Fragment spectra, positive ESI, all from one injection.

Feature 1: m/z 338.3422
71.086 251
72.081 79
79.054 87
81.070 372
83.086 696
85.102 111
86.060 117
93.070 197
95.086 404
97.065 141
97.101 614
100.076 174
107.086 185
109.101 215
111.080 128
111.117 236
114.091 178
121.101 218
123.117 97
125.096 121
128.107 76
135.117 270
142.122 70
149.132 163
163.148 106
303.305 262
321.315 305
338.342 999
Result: C22H44NO+; most likely C22H43NO as [M+H]+. No structure assigned. Class: Fatty Acyls. Elutes at 14.5 min.
Peak assignments: 71.086 C5H11+; 72.081 C4H10N+; 79.054 C6H7+; 81.070 C6H9+; 83.086 C6H11+; 85.102 C6H13+; 86.060 C4H8NO+; 93.070 C7H9+; 95.086 C7H11+; 97.065 C6H9O+; 97.101 C7H13+; 100.076 C5H10NO+; 107.086 C8H11+; 109.101 C8H13+; 111.080 C7H11O+; 111.117 C8H15+; 114.091 C6H12NO+; 123.117 C9H15+; 125.096 C8H13O+; 128.107 C7H14NO+; 135.117 C10H15+; 142.122 C8H16NO+; 149.132 C11H17+; 163.148 C12H19+; 303.305 C22H39+ (H2O + NH3 lost); 321.315 C22H41O+ (NH3 lost); 338.342 C22H44NO+ precursor

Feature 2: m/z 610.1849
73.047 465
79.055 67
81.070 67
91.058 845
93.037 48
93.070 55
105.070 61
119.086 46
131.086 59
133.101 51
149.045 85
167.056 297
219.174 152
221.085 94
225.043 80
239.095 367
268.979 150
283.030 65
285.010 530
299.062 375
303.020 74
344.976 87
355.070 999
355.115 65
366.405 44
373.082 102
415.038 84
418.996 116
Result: Reads as siloxane background ion. Elutes at 14.3 min.

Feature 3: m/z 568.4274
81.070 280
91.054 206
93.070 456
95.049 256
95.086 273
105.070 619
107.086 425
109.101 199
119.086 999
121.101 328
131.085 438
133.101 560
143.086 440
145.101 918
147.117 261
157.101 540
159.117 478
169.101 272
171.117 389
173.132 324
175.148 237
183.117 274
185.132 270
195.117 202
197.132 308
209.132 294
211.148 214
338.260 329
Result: By mass alone: 173.132 C13H17+, 171.117 C13H15+, 169.101 C13H13+, 159.117 C12H15+, 157.101 C12H13+, 147.117 C11H15+, 145.101 C11H13+, 143.086 C11H11+, 133.101 C10H13+, 131.085 C10H11+, 119.086 C9H11+, 109.101 C8H13+, 107.086 C8H11+, 105.070 C8H9+, 95.086 C7H11+, 95.049 C6H7O+, 93.070 C7H9+, 91.054 C7H7+, 81.070 C6H9+. Possible markers: 91.054 (benzyl or tropylium). Formula candidates: C38H54N3O+ (score 0.08, explains 100%). Elutes at 14.2 min.

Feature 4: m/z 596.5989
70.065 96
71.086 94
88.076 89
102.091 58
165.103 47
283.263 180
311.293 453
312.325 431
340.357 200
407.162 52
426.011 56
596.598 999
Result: Composition C38H78NO3+; not identified further. Class: Fatty Acyls. Elutes at 14.3 min.
Peak assignments: 71.086 C5H11+; 283.263 C18H35O2+; 312.325 C20H42NO+; 340.357 C22H46NO+; 596.598 C38H78NO3+ precursor

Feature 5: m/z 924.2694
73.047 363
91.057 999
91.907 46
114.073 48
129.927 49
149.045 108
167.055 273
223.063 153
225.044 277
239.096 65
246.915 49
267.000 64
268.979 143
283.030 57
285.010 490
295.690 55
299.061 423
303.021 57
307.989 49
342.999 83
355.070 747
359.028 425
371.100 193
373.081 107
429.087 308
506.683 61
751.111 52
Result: Reads as siloxane background ion. Elutes at 13.8 min.

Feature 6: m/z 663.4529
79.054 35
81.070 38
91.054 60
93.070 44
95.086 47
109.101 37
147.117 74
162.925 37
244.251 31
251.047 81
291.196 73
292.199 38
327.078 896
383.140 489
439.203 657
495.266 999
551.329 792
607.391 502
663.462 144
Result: Precursor loses C4H8 to 607.391. By mass alone: 147.117 C11H15+, 91.054 C7H7+. Formula candidates: C42H64O4P+ (score 0.11, explains 91%). Elutes at 14.1 min.

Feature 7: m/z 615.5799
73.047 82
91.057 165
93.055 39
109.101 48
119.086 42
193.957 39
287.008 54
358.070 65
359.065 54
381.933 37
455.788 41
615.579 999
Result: Composition C38H76N2NaO2+; not identified further. Another ion of the same compound would help confirm this. Elutes at 14.4 min.

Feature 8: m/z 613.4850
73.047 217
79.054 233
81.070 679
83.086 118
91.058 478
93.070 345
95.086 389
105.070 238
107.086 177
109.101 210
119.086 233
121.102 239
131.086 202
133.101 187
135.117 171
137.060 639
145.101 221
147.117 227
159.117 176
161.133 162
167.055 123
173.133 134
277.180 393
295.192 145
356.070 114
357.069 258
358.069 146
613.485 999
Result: By mass alone: 173.133 C13H17+, 161.133 C12H17+, 159.117 C12H15+, 147.117 C11H15+, 145.101 C11H13+, 137.060 C8H9O2+, 135.117 C10H15+, 133.101 C10H13+, 131.086 C10H11+, 119.086 C9H11+, 109.101 C8H13+, 107.086 C8H11+, 105.070 C8H9+, 95.086 C7H11+, 93.070 C7H9+, 83.086 C6H11+, 81.070 C6H9+, 79.054 C6H7+. Elutes at 14.3 min.

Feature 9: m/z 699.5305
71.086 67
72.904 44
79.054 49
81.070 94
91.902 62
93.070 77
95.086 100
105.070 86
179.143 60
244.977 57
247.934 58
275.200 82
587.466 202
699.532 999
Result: By mass alone: 105.070 C8H9+, 95.086 C7H11+, 93.070 C7H9+, 81.070 C6H9+, 79.054 C6H7+, 71.086 C5H11+. Formula candidates: C42H71N2O6+ (score 0.44, explains 74%). Elutes at 14.0 min.

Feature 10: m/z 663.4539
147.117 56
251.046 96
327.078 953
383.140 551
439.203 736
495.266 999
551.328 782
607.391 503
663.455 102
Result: Precursor loses C4H8 to 607.391. Formula candidates: C42H64O4P+ (score 0.75, explains 100%). Top candidate: [M+H]+ of C42H63O4P. If C42H64O4P+: main product ions: 607.391 C38H56O4P+, 551.328 C34H48O4P+, 495.266 C30H40O4P+, 439.203 C26H32O4P+, 383.140 C22H24O4P+, 327.078 C18H16O4P+, 251.046 C12H12O4P+, 147.117 C11H15+. Elutes at 14.2 min.

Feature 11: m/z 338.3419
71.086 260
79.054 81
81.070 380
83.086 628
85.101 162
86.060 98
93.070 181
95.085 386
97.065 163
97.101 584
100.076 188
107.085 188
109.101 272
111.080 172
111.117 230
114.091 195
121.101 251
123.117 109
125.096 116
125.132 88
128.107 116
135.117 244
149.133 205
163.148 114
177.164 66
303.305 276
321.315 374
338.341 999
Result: C22H44NO+; most likely C22H43NO as [M+H]+. No structure assigned. Class: Fatty Acyls. Elutes at 14.2 min.
Peak assignments: 71.086 C5H11+; 79.054 C6H7+; 81.070 C6H9+; 83.086 C6H11+; 85.101 C6H13+; 86.060 C4H8NO+; 93.070 C7H9+; 95.085 C7H11+; 97.065 C6H9O+; 97.101 C7H13+; 100.076 C5H10NO+; 107.085 C8H11+; 109.101 C8H13+; 111.080 C7H11O+; 111.117 C8H15+; 114.091 C6H12NO+; 123.117 C9H15+; 125.096 C8H13O+; 125.132 C9H17+; 128.107 C7H14NO+; 135.117 C10H15+; 149.133 C11H17+; 163.148 C12H19+; 177.164 C13H21+; 303.305 C22H39+ (H2O + NH3 lost); 321.315 C22H41O+ (NH3 lost); 338.341 C22H44NO+ precursor

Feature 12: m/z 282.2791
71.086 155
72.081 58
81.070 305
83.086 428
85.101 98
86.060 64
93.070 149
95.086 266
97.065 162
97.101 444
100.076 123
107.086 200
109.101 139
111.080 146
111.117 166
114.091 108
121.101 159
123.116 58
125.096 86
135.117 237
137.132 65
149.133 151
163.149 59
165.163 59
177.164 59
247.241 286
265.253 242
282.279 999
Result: A weak lead: FA 18:1 amide, C18H35NO, [M+H]+. Elutes at 14.0 min.
Peak assignments: 71.086 C5H11+; 72.081 C4H10N+; 81.070 C6H9+; 83.086 C6H11+; 85.101 C6H13+; 86.060 C4H8NO+; 93.070 C7H9+; 95.086 C7H11+; 97.065 C6H9O+; 97.101 C7H13+; 100.076 C5H10NO+; 107.086 C8H11+; 109.101 C8H13+; 111.080 C7H11O+; 111.117 C8H15+; 114.091 C6H12NO+; 123.116 C9H15+; 125.096 C8H13O+; 135.117 C10H15+; 137.132 C10H17+; 149.133 C11H17+; 165.163 C12H21+; 247.241 C18H31+ (H2O + NH3 lost); 265.253 C18H33O+ (NH3 lost); 282.279 C18H36NO+ precursor

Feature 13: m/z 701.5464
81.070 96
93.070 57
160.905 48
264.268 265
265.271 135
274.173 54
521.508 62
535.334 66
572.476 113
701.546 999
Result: Reads as siloxane background ion. This scan alone may not settle the call. Elutes at 14.4 min.

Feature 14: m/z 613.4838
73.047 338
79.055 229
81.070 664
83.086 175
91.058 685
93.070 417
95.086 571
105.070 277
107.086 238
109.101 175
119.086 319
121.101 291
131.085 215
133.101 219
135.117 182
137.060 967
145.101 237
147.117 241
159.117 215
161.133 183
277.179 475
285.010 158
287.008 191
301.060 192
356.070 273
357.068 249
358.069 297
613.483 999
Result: By mass alone: 161.133 C12H17+, 159.117 C12H15+, 147.117 C11H15+, 145.101 C11H13+, 137.060 C8H9O2+, 135.117 C10H15+, 133.101 C10H13+, 131.085 C10H11+, 119.086 C9H11+, 109.101 C8H13+, 107.086 C8H11+, 105.070 C8H9+, 95.086 C7H11+, 93.070 C7H9+, 83.086 C6H11+, 81.070 C6H9+, 79.055 C6H7+. Elutes at 14.4 min.

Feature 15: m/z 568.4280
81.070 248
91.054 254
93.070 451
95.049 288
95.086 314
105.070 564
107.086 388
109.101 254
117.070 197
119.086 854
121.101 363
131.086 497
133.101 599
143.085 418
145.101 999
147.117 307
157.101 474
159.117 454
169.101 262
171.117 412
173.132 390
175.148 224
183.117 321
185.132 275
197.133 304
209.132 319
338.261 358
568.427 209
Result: By mass alone: 173.132 C13H17+, 171.117 C13H15+, 169.101 C13H13+, 159.117 C12H15+, 157.101 C12H13+, 147.117 C11H15+, 145.101 C11H13+, 143.085 C11H11+, 133.101 C10H13+, 131.086 C10H11+, 119.086 C9H11+, 117.070 C9H9+, 109.101 C8H13+, 107.086 C8H11+, 105.070 C8H9+, 95.086 C7H11+, 95.049 C6H7O+, 93.070 C7H9+, 91.054 C7H7+, 81.070 C6H9+. Possible markers: 91.054 (benzyl or tropylium). Formula candidates: C36H59NO2P+ (score 0.21, explains 100%). Elutes at 14.4 min.

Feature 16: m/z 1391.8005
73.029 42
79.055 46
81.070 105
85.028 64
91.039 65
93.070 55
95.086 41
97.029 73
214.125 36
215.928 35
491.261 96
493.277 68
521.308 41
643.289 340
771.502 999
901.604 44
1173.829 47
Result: By mass alone: 97.029 C5H5O2+, 93.070 C7H9+, 91.039 C3H7O3+, 85.028 C4H5O2+, 81.070 C6H9+. Elutes at 13.9 min.

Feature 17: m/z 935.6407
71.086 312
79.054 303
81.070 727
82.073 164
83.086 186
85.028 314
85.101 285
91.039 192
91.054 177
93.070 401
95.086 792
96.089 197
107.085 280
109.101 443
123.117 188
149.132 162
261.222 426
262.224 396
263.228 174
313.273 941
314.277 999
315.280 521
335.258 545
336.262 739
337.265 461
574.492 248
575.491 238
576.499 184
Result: By mass alone: 149.132 C11H17+, 123.117 C9H15+, 109.101 C8H13+, 107.085 C8H11+, 95.086 C7H11+, 93.070 C7H9+, 91.054 C7H7+, 91.039 C3H7O3+, 85.101 C6H13+, 85.028 C4H5O2+, 83.086 C6H11+, 81.070 C6H9+, 79.054 C6H7+, 71.086 C5H11+. Possible markers: 91.054 (benzyl or tropylium). Elutes at 14.0 min.

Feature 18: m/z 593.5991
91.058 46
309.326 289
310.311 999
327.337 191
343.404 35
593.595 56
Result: Tentatively CCCCCCCCCCCCCCCCCC(=O)NCCNC(=O)CCCCCCCCCCCCCCCCC or a related isomer (C38H76N2O2, [M+H]+). Elutes at 14.4 min.
Peak assignments: 309.326 C20H41N2+; 310.311 C20H40NO+; 327.337 C20H43N2O+; 593.595 C38H77N2O2+ precursor
Possible structures for C38H76N2O2 [M+H]+ (probability): CCCCCCCCCCCCCCCCCC(=O)NCCNC(=O)CCCCCCCCCCCCCCCCC 0.43; other 0.57

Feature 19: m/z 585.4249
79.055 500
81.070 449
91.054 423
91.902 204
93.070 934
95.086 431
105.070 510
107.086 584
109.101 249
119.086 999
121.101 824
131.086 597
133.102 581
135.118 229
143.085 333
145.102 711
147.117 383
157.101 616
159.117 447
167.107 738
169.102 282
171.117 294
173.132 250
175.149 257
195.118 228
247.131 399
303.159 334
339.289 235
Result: By mass alone: 173.132 C13H17+, 171.117 C13H15+, 159.117 C12H15+, 157.101 C12H13+, 147.117 C11H15+, 145.102 C11H13+, 143.085 C11H11+, 119.086 C9H11+, 109.101 C8H13+, 107.086 C8H11+, 105.070 C8H9+, 95.086 C7H11+, 93.070 C7H9+, 91.054 C7H7+, 81.070 C6H9+, 79.055 C6H7+. Possible markers: 91.054 (benzyl or tropylium). Elutes at 14.3 min.

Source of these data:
Organisms in the study include: Homo sapiens, Solanum lycopersicum
MS platform: Q Exactive
Group: mixture percent fecal 1_fecal 2_tomato_serum: 0_0_75_25
Material: mixture of extracts
Extract: 70/30 methanol/water, SPE
Method: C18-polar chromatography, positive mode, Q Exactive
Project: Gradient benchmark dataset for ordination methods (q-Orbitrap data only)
